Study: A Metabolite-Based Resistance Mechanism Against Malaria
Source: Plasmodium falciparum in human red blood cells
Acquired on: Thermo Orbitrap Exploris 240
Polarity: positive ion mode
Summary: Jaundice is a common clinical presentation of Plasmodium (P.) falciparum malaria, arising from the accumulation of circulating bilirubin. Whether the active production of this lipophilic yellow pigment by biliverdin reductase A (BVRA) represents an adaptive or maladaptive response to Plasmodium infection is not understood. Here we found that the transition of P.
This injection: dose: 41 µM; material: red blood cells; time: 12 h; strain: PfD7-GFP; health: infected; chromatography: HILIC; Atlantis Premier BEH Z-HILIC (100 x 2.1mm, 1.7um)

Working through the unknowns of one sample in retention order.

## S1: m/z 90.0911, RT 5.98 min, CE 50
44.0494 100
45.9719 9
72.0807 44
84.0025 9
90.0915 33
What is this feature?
[M+H]+ of C4H11NO, probably Dimethylethanolamine, CN(C)CCO. Likely class: Organonitrogen compounds. Confidence 0.76. The spectrum may be mixed.
Fragment ions: 44.0494 C2H6N+ loss of C2H6O; 72.0807 C4H10N+ loss of H2O; 90.0915 C4H12NO+ (precursor)
Chance of each structure for C4H11NO [M+H]+: 76% Dimethylethanolamine, CN(C)CCO; 24% not listed

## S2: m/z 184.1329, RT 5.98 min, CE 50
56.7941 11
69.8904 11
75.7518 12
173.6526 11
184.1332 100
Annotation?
Best ion formula, uncertain: C10H18NO2+. A better scan would help confirm this.

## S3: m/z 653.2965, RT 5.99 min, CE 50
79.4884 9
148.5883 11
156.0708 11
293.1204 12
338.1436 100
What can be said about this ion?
C24H42N10NaO10+; most likely C12H21N5O5 as [2M+Na]+. No structure assigned. This ion alone may not settle the call. Confidence 0.89.

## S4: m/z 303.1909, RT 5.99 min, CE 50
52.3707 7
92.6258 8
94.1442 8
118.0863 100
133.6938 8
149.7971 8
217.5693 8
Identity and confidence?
The ion is C14H27N2O5+. A better scan would help confirm this. Confidence 0.97.
Fragment ions: 118.0863 C5H12NO2+ loss of C9H15NO3

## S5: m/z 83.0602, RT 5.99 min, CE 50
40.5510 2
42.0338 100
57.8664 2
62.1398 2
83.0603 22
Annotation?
The ion is C4H7N2+. A better scan would help confirm this. Confidence 0.98.
Fragment ions: 42.0338 C2H4N+ loss of C2H3N; 83.0603 C4H7N2+ (precursor)

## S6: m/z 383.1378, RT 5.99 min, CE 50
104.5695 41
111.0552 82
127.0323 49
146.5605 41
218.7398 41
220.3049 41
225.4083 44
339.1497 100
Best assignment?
Best ion formula, uncertain: C16H23N4O5S+. A better scan would help confirm this.

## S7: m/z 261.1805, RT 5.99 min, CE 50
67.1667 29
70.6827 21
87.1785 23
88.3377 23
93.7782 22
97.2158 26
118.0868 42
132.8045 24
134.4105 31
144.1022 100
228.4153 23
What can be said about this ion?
The ion is C12H25N2O4+. Some main peaks are unassigned, so the spectrum may be mixed.

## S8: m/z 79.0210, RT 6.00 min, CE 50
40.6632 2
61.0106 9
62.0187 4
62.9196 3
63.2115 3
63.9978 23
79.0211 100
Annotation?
[M+H]+ of C2H6OS: Dimethyl sulfoxide, C[S+](C)[O-]. Confidence 0.90.
Fragment ions: 61.0106 C2H5S+ loss of H2O; 79.0211 C2H7OS+ (precursor)
Chance of each structure for C2H6OS [M+H]+: 90% Dimethyl sulfoxide, C[S+](C)[O-]; 10% not listed
